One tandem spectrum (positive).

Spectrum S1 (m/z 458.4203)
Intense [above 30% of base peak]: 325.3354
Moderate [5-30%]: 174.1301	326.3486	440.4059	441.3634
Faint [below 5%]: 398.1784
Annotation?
Ion formula C27H56NO4+; adduct and structure open. A better scan would help confirm this. It comes off at 37.5 min.

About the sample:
Organism: Homo sapiens
Instrument: LTQ Orbitrap Velos
Material: cultured lung cells, lipid extract
Treatment: mock infection
Strain: Calu-3
Time: 12 h
Extract: MPLEx chloroform/methanol, organic phase (lipids)
Method: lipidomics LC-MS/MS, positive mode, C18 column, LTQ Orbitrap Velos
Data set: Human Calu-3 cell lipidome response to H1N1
Keywords: omics, lipidomics, H7N9
MassIVE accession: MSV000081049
